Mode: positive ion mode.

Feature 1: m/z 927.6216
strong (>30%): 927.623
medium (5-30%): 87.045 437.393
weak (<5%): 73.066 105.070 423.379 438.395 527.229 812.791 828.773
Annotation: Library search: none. No confident formula. Fragments with one fitting formula: 105.070 C8H9+, 87.045 C4H7O2+, 73.066 C4H9O+. Observed at 20.1 min.

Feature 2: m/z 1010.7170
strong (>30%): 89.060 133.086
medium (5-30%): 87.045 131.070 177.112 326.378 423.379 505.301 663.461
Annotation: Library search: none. No confident formula. Fragments with one fitting formula: 133.086 C6H13O3+, 89.060 C4H9O2+, 87.045 C4H7O2+. Observed at 20.1 min.

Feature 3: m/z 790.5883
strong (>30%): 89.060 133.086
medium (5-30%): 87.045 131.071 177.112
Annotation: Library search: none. No confident formula. Fragments with one fitting formula: 133.086 C6H13O3+, 131.071 C6H11O3+, 89.060 C4H9O2+, 87.045 C4H7O2+. Observed at 20.2 min.

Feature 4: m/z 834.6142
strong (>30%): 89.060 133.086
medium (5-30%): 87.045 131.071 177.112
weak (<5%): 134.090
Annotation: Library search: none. No confident formula. Fragments with one fitting formula: 133.086 C6H13O3+, 131.071 C6H11O3+, 89.060 C4H9O2+, 87.045 C4H7O2+. Observed at 20.2 min.

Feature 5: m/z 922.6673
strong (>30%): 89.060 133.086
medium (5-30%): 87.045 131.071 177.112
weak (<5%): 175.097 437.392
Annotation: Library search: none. No confident formula. Fragments with one fitting formula: 133.086 C6H13O3+, 131.071 C6H11O3+, 89.060 C4H9O2+, 87.045 C4H7O2+. Observed at 20.2 min.

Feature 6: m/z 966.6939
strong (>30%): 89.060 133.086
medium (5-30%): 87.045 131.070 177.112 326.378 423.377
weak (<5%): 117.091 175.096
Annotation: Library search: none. No confident formula. Fragments with one fitting formula: 133.086 C6H13O3+, 131.070 C6H11O3+, 89.060 C4H9O2+, 87.045 C4H7O2+. Observed at 20.2 min.

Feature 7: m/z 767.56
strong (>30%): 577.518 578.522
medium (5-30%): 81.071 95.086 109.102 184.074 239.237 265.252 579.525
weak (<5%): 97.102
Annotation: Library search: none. No confident formula. Fragments with one fitting formula: 109.102 C8H13+, 95.086 C7H11+, 81.071 C6H9+. Observed at 20.2 min.

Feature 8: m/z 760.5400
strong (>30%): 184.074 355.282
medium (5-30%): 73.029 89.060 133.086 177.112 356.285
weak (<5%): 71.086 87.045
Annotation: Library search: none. No confident formula. Fragments with one fitting formula: 133.086 C6H13O3+, 89.060 C4H9O2+, 73.029 C3H5O2+. Observed at 20.2 min.

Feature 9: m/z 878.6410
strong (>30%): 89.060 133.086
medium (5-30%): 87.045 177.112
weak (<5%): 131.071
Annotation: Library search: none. No confident formula. Fragments with one fitting formula: 133.086 C6H13O3+, 89.060 C4H9O2+, 87.045 C4H7O2+. Observed at 20.2 min.

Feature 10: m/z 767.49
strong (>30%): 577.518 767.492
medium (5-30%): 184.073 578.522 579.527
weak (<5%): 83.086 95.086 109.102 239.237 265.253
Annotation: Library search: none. No confident formula. Fragments with one fitting formula: 109.102 C8H13+, 95.086 C7H11+, 83.086 C6H11+. Observed at 20.2 min.

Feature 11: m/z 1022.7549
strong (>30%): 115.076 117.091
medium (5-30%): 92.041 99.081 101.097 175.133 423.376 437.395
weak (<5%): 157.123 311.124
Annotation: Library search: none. No confident formula. Fragments with one fitting formula: 117.091 C6H13O2+, 115.076 C6H11O2+, 101.097 C6H13O+, 99.081 C6H11O+. Observed at 20.2 min.

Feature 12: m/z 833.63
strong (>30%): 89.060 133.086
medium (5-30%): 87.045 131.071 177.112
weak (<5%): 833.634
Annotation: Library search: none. No confident formula. Fragments with one fitting formula: 133.086 C6H13O3+, 131.071 C6H11O3+, 89.060 C4H9O2+, 87.045 C4H7O2+. Observed at 20.2 min.

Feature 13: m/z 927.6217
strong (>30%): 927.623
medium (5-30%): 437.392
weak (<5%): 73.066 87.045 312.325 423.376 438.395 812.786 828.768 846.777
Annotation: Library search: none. No confident formula. Fragments with one fitting formula: 87.045 C4H7O2+, 73.066 C4H9O+. Observed at 20.2 min.

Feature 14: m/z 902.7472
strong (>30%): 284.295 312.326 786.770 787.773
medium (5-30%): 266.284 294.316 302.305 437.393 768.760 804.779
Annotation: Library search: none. No confident formula. Observed at 20.2 min.

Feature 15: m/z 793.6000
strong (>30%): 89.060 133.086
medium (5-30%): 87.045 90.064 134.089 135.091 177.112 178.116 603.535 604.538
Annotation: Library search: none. No confident formula. Fragments with one fitting formula: 133.086 C6H13O3+, 89.060 C4H9O2+, 87.045 C4H7O2+. Observed at 20.2 min.

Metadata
Organism or sample type: Nostoc punctiforme
Instrument: Q Exactive
Study design: Nostoc punctiforme wild type and a pks2 knockout mutant were grown on nitrogen-replete (BG11) and nitrogen-free (BG110) agar. Colonies and surrounding agar were extracted to compare metabolite profiles between mutant and wild type.
Preparation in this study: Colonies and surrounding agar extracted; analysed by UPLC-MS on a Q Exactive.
This injection: strain: ATCC 29133 (PCC 73102); genotype: pks2 knockout
Title: Nostoc punctiforme ATCC 29133
